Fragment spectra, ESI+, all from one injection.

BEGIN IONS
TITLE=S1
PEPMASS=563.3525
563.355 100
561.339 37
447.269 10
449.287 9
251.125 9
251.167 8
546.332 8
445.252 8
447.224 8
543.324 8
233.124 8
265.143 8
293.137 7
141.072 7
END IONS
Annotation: Ion formula probably C30H52NaO8+. A better scan would help confirm this. Retention time: 4.5 min.

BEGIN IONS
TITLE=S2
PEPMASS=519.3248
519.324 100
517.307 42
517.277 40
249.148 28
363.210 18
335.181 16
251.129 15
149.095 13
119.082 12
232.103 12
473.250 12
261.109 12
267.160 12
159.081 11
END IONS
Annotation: Unknown. Retention time: 4.6 min.

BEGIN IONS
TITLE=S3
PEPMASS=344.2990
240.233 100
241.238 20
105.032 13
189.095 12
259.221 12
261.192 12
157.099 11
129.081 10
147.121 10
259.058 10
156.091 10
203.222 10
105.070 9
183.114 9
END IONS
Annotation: Small ions: 105.070 C8H9+. Retention time: 4.6 min.

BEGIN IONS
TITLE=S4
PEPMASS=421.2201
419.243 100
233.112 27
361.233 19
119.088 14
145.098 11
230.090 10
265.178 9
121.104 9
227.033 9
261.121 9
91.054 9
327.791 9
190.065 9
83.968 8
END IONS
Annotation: Ion formula probably C21H34NaO7+. Some main peaks are unassigned, so the spectrum may be mixed. Retention time: 4.6 min.

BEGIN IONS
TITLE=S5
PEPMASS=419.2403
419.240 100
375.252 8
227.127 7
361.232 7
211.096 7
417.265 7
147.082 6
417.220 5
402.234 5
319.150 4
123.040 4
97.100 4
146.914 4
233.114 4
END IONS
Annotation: Ion formula probably C22H36NaO6+. Retention time: 4.6 min.

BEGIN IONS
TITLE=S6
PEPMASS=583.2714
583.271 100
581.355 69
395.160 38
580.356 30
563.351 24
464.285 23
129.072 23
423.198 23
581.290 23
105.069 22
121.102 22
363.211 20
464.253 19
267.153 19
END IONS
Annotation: Small ions: 121.102 C9H13+, 105.069 C8H9+. Retention time: 4.7 min.

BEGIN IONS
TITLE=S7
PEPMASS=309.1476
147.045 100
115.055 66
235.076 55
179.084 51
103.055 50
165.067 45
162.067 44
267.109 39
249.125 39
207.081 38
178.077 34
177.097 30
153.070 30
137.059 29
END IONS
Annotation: Ion formula probably C20H21O3+. A better scan would help confirm this. Retention time: 4.8 min.

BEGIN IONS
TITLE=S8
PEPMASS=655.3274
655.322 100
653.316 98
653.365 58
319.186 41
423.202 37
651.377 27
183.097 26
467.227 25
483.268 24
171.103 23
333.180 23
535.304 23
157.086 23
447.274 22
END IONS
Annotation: Unassigned. Retention time: 4.8 min.

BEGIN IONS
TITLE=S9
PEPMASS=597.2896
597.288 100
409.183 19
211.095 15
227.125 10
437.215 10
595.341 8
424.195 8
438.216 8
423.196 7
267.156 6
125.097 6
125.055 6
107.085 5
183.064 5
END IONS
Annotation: Ion formula probably C28H46NaO12+. Retention time: 4.8 min.
Peak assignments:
  m/z 107.085 C8H11+
  m/z 125.097 C8H13O+
  m/z 183.064 C7H12NaO4+
  m/z 211.095 C11H15O4+
  m/z 227.125 C10H20NaO4+
  m/z 267.156 C13H24NaO4+
  m/z 597.288 precursor

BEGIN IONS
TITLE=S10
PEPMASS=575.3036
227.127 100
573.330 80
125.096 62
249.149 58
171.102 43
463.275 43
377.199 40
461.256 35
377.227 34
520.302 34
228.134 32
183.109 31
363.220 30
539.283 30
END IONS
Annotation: Ion formula probably C28H47O12+. A better scan would help confirm this. Retention time: 4.9 min.

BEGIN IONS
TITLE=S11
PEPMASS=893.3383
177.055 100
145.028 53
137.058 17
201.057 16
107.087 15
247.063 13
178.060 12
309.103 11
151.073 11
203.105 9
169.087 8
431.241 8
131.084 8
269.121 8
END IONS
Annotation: Ion C50H53O15+, likely [M+H]+ of C50H52O15; structure open. A better scan would help confirm this. Retention time: 4.9 min.
Peak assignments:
  m/z 145.028 C9H5O2+
  m/z 177.055 C10H9O3+
  m/z 431.241 C25H35O6+

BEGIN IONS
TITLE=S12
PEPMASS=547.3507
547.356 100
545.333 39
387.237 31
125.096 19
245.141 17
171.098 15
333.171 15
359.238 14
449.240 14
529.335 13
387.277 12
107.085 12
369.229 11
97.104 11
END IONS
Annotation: Small ions: 107.085 C8H11+. Retention time: 4.9 min.

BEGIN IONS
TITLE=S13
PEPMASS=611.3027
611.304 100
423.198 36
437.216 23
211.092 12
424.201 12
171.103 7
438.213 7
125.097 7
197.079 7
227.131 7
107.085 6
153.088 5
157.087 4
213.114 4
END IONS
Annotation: Ion formula probably C29H48NaO12+. Retention time: 4.9 min.
Peak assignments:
  m/z 107.085 C8H11+
  m/z 153.088 C7H14NaO2+
  m/z 171.103 C9H15O3+
  m/z 197.079 C8H14NaO4+
  m/z 423.198 C20H32NaO8+ (C9H16O4 lost)
  m/z 611.304 precursor

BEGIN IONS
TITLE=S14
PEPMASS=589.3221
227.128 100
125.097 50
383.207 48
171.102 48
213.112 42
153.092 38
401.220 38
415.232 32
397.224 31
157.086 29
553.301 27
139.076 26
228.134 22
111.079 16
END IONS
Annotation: Ion formula probably C29H49O12+. Retention time: 5.0 min.
Peak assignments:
  m/z 111.079 C7H11O+
  m/z 125.097 C8H13O+
  m/z 139.076 C8H11O2+
  m/z 153.092 C9H13O2+
  m/z 157.086 C8H13O3+
  m/z 171.102 C9H15O3+
  m/z 213.112 C11H17O4+
  m/z 227.128 C12H19O4+
  m/z 383.207 C20H31O7+
  m/z 397.224 C21H33O7+ (C8H16O5 lost)
  m/z 415.232 C21H35O8+ (C8H14O4 lost)
  m/z 553.301 C29H45O10+ (2 H2O lost)

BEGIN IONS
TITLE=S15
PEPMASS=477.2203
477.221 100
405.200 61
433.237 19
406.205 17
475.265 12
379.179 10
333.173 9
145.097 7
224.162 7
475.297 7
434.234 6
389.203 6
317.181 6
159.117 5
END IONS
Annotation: Small ions: 159.117 C12H15+. Retention time: 5.0 min.

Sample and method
Organism listed for the study: Homo sapiens
Acquired on: maXis
Study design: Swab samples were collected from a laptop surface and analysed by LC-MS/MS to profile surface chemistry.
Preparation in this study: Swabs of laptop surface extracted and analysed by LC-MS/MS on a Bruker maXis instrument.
Setting: laptop surface
Material: laptop surface swab
Data set: laptop v3
